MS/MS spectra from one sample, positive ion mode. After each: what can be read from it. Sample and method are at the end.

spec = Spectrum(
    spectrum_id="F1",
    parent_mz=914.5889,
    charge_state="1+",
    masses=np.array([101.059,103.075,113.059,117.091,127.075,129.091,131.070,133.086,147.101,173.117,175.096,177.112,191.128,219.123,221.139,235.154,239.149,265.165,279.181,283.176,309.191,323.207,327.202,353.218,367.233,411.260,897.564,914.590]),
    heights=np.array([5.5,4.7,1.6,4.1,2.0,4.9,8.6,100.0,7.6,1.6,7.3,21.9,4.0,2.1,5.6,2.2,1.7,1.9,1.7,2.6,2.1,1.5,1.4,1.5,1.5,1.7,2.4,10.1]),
    assignment=["C5H9O2+","C5H11O2+","","C6H13O2+","","C7H13O2+","C6H11O3+","","C7H15O3+","","C8H15O4+","C8H17O4+","","","C10H21O5+","","","","","","","","","","","","","precursor"]
)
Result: Ion C41H88NO20+, likely [M+NH4]+ of C41H84O20; structure open. Confidence 0.76. It comes off at 5.9 min.
Ranked candidates for C41H84O20 [M+NH4]+: CCCOCCOCCOCCOCCOCCOCCOCCOCCOCCOCCOCCOCCOCCOCCOCCOCCOCCOCCOCCO 0.22; none of these 0.78

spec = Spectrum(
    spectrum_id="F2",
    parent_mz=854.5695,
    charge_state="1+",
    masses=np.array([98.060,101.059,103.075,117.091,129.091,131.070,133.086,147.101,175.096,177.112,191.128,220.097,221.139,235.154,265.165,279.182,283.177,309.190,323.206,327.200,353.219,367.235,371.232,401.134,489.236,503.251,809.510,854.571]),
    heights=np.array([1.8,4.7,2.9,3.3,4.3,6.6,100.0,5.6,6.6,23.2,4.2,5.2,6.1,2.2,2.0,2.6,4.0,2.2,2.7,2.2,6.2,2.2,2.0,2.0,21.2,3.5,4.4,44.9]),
    assignment=["","C5H9O2+","","","C7H13O2+","C6H11O3+","","C7H15O3+","C8H15O4+","C8H17O4+","C9H19O4+","C12H14NO3+","C10H21O5+","","","","","","","","","","","","","","C37H77O18+ (loss of C2H7N)","precursor"]
)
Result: Tentative composition C39H84NO18+. Confidence 0.67. It comes off at 5.8 min.

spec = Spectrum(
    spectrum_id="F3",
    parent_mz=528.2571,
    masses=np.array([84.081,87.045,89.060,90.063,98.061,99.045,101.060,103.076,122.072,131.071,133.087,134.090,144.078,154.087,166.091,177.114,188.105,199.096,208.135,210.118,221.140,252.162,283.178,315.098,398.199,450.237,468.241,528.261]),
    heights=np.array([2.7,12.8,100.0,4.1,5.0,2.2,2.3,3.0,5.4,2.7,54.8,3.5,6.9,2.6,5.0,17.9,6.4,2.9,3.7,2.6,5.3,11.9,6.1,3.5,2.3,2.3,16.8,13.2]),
    assignment=["","C4H7O2+","","","C5H8NO+","","","","","","","","C8H11NNa+","","","","C10H15NNaO+","","","","","","","","","","","precursor"]
)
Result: Ion C27H39NNaO8+, likely [M+Na]+ of C27H39NO8; structure open. This scan alone may not settle the call. Confidence 0.87. It comes off at 5.8 min.
Ranked candidates for C27H39NO8 [M+Na]+: CC(=O)OC(C)C=CC(=O)NC1CC(C)C(CC=C(C)C=CC2OC(C)(O)CC3(CO3)C2=O)OC1C (in silico) 0.11; CC(=O)OC(C)C=CC(=O)NC1CC(C)C(CC=C(C)C=CC2OC(CC=O)CC3(CO3)O2)OC1C 0.04; none of these 0.85

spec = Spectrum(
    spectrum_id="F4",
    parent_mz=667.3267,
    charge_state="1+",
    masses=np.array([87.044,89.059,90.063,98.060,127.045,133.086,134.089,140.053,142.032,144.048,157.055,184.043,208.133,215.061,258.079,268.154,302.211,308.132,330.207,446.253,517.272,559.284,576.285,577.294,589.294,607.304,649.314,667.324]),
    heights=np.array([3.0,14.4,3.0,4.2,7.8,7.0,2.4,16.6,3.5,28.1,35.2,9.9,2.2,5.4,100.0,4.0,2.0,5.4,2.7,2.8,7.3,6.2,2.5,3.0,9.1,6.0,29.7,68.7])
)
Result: Losses from the precursor: H2O to 649.314. By mass alone: 89.059 C4H9O2+. No formula scored well. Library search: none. It comes off at 5.8 min.

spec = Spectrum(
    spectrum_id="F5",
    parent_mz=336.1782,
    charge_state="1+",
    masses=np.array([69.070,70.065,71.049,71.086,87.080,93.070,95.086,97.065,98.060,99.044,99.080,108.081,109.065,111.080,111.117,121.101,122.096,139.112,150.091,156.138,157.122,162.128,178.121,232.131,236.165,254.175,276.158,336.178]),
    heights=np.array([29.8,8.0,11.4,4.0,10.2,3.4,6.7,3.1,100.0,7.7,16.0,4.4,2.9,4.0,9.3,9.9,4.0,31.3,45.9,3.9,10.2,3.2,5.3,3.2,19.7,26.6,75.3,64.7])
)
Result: Losses from the precursor: C2H4O2 to 276.158. By mass alone: 157.122 C9H17O2+, 150.091 C9H12NO+, 139.112 C9H15O+, 121.101 C9H13+, 111.117 C8H15+, 99.080 C6H11O+, 99.044 C5H7O2+, 98.060 C5H8NO+, 95.086 C7H11+, 87.080 C5H11O+, 71.049 C4H7O+, 70.065 C4H8N+, 69.070 C5H9+. Formula candidates: C16H27NNaO5+, score 0.08. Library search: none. It comes off at 5.9 min.

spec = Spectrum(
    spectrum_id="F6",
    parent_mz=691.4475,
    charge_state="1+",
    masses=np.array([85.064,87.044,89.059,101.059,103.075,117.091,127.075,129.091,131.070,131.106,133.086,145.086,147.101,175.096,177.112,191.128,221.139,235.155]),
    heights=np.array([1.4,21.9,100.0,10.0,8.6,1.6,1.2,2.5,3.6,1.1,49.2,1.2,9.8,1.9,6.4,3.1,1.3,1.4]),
    assignment=["","C4H7O2+","C4H9O2+","C5H9O2+","C5H11O2+","","","","","","","","C7H15O3+","","C8H17O4+","","",""]
)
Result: Tentative composition C32H67O15+. Confidence 0.72. It comes off at 5.9 min.

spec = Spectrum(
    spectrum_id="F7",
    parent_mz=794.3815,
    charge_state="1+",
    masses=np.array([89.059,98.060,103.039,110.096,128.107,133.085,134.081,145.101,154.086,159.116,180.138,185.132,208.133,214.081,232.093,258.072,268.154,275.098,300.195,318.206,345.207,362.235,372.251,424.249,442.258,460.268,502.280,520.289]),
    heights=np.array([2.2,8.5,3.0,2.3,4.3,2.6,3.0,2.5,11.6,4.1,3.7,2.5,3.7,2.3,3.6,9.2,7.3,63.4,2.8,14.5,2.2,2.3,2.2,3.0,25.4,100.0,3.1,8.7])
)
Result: By mass alone: 154.086 C8H12NO2+, 98.060 C5H8NO+. No formula scored well. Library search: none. It comes off at 5.9 min.

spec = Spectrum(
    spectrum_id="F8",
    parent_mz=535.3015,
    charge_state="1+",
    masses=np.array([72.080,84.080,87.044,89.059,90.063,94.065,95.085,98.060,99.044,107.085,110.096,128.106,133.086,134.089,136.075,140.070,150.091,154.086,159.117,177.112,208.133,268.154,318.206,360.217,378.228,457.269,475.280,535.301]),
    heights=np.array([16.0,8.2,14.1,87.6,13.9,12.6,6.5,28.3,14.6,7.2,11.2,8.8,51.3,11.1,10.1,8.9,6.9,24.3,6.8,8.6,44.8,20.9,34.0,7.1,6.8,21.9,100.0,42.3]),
    assignment=["C4H10N+","C5H10N+","C4H7O2+","","","C6H8N+","C7H11+","C5H8NO+","C5H7O2+","C8H11+","C7H12N+","C7H14NO+","","","C8H10NO+","C7H10NO2+","C9H12NO+","C8H12NO2+","C12H15+","","C12H18NO2+","C14H22NO4+","C19H28NO3+","C21H30NO4+","C21H32NO5+","C26H37N2O5+ (loss of C2H6O3)","C26H39N2O6+ (loss of C2H4O2)","precursor"]
)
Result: [M+H]+ of C28H42N2O8; a weak lead is CC(=O)OC(C)C=CC(=O)NC1CC(C)C(CC=C(C)C=CC2OC(CC(N)=O)CC3(CO3)C2O)OC1C or something close to it. Confidence 0.51. It comes off at 5.8 min.
Ranked candidates for C28H42N2O8 [M+H]+: CC(=O)OC(C)C=CC(=O)NC1CC(C)C(CC=C(C)C=CC2OC(CC(N)=O)CC3(CO3)C2O)OC1C 0.16; CC(=O)OC(C)C=CC(=O)NC1CC(C)C(CC=C(C)C=CC2CC3(CO3)CC(CC(=O)NO)O2)OC1C 0.05; none of these 0.79

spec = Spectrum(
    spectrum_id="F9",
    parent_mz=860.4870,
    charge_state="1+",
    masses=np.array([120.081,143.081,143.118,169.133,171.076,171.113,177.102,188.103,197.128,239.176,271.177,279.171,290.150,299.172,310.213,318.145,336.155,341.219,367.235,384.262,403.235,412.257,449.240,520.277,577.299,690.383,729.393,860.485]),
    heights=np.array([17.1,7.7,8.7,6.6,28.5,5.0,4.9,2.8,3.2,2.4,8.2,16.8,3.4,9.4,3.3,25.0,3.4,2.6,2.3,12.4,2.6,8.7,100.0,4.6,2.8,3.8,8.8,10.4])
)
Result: By mass alone: 171.113 C8H15N2O2+, 171.076 C7H11N2O3+, 169.133 C9H17N2O+, 143.118 C7H15N2O+, 143.081 C6H11N2O2+, 120.081 C8H10N+. No formula scored well. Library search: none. It comes off at 5.8 min.

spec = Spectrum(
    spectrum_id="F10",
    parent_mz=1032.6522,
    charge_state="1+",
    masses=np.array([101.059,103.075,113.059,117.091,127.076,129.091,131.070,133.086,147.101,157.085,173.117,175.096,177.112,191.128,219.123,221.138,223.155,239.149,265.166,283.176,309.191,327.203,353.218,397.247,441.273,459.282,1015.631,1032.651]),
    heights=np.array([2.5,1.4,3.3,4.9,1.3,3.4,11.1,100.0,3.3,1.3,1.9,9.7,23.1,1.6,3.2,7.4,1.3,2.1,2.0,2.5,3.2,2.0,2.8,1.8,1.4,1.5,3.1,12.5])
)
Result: By mass alone: 131.070 C6H11O3+. No formula scored well. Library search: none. It comes off at 5.8 min.

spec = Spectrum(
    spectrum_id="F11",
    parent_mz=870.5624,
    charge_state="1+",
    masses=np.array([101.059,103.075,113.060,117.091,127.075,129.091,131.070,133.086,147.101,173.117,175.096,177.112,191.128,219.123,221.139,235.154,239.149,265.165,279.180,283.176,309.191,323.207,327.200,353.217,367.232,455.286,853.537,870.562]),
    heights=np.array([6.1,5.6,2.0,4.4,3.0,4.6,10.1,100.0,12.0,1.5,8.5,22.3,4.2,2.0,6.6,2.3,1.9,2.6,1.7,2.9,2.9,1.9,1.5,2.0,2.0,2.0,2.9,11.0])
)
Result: By mass alone: 147.101 C7H15O3+, 131.070 C6H11O3+, 103.075 C5H11O2+, 101.059 C5H9O2+. No formula scored well. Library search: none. It comes off at 5.8 min.

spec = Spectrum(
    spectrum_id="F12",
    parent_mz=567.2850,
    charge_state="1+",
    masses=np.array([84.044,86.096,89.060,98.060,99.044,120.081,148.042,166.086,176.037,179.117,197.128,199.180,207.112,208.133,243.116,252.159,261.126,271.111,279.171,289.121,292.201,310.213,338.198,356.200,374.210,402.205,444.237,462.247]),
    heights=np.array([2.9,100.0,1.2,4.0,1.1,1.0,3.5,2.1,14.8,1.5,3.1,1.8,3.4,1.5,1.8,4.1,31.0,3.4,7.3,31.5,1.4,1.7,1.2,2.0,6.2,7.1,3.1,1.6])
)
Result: Formula candidates: C27H43N4O7S+, score 0.56. Top candidate: [M+H]+ of C27H42N4O7S. If C27H43N4O7S+: fragment formulas: 279.171 C15H23N2O3+, 252.159 C14H22NO3+, 176.037 C6H10NO3S+, 98.060 C5H8NO+, 86.096 C5H12N+. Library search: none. It comes off at 5.9 min.

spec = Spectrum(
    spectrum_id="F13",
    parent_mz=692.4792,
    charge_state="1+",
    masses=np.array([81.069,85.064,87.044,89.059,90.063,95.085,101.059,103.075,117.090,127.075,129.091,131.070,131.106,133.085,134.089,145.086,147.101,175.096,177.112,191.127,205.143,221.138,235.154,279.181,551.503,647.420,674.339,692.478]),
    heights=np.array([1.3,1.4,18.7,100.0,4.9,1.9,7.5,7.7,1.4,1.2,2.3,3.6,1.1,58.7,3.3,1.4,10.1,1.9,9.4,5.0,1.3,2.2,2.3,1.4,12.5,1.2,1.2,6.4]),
    assignment=["","","C4H7O2+","C4H9O2+","","","C5H9O2+","C5H11O2+","","","","","","","","","C7H15O3+","","C8H17O4+","C9H19O4+","","","","","","","","precursor"]
)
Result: Ion C32H70NO14+, likely [M+NH4]+ of C32H66O14; structure open. This scan alone may not settle the call. Confidence 0.75. It comes off at 5.9 min.

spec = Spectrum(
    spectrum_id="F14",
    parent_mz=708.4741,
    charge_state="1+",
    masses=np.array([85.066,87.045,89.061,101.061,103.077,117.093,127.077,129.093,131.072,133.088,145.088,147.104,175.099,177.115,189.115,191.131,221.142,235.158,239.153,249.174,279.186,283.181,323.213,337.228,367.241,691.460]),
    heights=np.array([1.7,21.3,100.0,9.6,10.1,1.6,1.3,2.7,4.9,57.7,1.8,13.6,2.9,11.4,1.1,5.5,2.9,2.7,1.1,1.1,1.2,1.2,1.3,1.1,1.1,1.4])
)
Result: Tentative composition C32H70NO15+. Another ion of the same compound would help confirm this. It comes off at 5.8 min.

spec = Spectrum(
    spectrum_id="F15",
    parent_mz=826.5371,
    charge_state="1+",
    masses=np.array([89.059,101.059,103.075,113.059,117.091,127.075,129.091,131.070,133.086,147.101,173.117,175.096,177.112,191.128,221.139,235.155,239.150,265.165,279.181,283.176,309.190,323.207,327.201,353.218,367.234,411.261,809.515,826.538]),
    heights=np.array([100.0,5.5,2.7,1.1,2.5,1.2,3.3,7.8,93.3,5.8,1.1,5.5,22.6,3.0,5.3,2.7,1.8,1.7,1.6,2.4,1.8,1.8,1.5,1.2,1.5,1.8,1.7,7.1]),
    assignment=["C4H9O2+","C5H9O2+","","","","","","C6H11O3+","","C7H15O3+","","C8H15O4+","C8H17O4+","","C10H21O5+","","","","","","","","","","","","","precursor"]
)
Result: Ion C37H80NO18+, likely [M+NH4]+ of C37H76O18; structure open. Confidence 0.76. It comes off at 5.8 min.
Ranked candidates for C37H76O18 [M+NH4]+: CCCOCCOCCOCCOCCOCCOCCOCCOCCOCCOCCOCCOCCOCCOCCOCCOCCOCCO 0.30; none of these 0.70

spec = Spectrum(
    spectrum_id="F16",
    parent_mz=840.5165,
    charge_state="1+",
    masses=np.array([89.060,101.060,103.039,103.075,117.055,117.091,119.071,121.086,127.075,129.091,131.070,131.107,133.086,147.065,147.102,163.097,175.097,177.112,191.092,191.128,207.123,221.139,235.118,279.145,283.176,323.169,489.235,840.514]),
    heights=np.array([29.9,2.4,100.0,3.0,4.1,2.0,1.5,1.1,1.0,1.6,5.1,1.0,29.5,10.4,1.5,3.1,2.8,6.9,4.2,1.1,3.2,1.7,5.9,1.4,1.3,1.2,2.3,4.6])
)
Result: By mass alone: 147.065 C6H11O4+, 131.070 C6H11O3+, 103.039 C4H7O3+, 89.060 C4H9O2+. No formula scored well. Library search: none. It comes off at 5.9 min.

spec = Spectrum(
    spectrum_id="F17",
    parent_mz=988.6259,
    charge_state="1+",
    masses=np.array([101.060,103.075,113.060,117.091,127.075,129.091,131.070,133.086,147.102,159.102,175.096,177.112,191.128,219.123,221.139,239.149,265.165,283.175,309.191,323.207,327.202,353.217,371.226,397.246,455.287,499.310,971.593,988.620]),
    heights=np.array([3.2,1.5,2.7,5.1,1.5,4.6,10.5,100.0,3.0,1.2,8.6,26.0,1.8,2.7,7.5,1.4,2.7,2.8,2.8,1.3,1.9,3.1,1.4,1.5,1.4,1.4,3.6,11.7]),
    assignment=["","","","C6H13O2+","","C7H13O2+","C6H11O3+","","","","C8H15O4+","C8H17O4+","","","C10H21O5+","","","","","","","","","","","","","precursor"]
)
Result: Tentative composition C44H94NO22+. Confidence 0.62. It comes off at 5.8 min.

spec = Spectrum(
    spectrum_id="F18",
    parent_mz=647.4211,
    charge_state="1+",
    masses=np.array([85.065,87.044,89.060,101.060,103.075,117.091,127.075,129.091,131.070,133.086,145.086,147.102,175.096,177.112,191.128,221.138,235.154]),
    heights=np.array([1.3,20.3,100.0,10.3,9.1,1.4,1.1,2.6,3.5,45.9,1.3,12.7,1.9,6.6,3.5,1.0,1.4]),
    assignment=["","C4H7O2+","C4H9O2+","C5H9O2+","C5H11O2+","","","","","","","C7H15O3+","","C8H17O4+","","",""]
)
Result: Tentative composition C30H63O14+. Class: Organooxygen compounds. Confidence 0.80. It comes off at 5.8 min.

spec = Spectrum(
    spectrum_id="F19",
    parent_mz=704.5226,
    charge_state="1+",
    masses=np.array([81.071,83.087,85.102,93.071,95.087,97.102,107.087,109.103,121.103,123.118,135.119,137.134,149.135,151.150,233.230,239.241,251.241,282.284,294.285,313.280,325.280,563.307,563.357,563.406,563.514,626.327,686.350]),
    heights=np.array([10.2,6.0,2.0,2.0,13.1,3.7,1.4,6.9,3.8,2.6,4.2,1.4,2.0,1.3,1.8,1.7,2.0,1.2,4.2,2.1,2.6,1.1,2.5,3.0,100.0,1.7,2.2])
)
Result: Composition C38H75NO8P+; not identified further. It comes off at 5.8 min.

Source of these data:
Organism or sample type: Burkholderia
Mass spectrometer: Orbitrap ID-X
Extract: XAD resin
Method: Orbitrap ID-X LC-MS/MS
Medium: M9
Data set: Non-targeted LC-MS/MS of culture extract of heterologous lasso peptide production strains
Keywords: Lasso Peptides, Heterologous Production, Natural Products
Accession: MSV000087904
